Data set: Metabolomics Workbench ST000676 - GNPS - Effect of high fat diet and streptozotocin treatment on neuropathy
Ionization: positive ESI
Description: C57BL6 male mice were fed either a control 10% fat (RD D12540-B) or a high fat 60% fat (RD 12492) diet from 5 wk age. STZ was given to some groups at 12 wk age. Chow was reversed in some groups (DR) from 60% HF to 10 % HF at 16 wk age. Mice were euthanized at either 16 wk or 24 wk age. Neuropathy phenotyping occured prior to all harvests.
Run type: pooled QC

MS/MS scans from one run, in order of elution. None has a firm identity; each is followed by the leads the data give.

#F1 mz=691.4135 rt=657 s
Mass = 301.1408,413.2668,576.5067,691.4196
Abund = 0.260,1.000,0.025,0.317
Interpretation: Best ion formula, uncertain: C40H60NaO8+. A better scan would help confirm this. Confidence 0.84.
Fragment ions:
691.4196 precursor
301.1408 C16H22NaO4+

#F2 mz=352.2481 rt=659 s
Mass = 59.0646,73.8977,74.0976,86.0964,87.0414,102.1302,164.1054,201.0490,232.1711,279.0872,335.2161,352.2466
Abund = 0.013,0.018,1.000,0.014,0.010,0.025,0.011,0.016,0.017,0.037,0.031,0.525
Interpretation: Composition C20H34NO4+; not identified further. A better scan would help confirm this.

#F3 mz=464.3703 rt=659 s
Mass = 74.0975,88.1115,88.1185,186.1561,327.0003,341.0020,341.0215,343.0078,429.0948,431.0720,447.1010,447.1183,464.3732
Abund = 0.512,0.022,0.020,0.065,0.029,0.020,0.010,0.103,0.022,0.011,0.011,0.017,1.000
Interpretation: Best ion formula, uncertain: C28H50NO4+. Confidence 0.76.
Fragment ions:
464.3732 precursor
88.1115 C5H14N+
74.0975 C4H12N+

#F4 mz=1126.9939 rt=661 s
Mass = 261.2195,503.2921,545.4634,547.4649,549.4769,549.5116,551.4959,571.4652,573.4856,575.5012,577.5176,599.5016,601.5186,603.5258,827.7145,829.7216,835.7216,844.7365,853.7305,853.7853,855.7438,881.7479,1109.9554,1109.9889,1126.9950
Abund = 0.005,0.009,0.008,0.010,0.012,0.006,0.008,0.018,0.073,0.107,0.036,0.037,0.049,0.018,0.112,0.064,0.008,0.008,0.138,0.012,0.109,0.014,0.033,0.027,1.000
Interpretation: Best ion formula, uncertain: C71H132NO8+.

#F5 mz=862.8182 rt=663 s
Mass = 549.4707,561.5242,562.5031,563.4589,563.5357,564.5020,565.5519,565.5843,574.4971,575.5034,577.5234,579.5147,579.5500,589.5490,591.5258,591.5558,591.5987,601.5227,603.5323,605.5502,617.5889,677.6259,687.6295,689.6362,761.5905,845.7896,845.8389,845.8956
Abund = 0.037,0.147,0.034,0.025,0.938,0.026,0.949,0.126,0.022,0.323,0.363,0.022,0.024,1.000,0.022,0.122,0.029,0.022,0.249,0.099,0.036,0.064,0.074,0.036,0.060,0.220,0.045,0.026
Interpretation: Composition C55H108NO5+; not identified further. A better scan would help confirm this.

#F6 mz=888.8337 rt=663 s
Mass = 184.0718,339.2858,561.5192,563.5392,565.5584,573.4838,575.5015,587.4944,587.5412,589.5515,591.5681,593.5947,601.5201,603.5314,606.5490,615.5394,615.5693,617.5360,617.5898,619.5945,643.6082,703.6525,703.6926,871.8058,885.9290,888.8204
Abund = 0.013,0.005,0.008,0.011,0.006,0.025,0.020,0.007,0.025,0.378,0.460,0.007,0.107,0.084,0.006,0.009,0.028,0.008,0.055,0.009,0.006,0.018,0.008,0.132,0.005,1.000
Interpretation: Best ion formula, uncertain: C57H110NO5+. A better scan would help confirm this.

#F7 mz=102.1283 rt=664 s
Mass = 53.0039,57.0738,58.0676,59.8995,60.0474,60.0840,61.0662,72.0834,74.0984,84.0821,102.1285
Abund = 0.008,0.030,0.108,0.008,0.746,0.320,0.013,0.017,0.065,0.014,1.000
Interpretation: Best ion formula, uncertain: C6H16N+. Possibly formed in the source.

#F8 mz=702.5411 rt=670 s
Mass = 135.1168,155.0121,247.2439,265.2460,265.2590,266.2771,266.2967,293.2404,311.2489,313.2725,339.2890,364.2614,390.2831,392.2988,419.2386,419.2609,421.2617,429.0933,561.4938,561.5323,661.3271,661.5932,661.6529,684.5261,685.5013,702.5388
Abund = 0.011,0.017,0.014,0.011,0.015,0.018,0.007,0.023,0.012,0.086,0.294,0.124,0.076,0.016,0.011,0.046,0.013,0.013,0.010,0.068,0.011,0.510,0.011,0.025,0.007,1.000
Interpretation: Best ion formula, uncertain: C39H77NO7P+. A better scan would help confirm this.
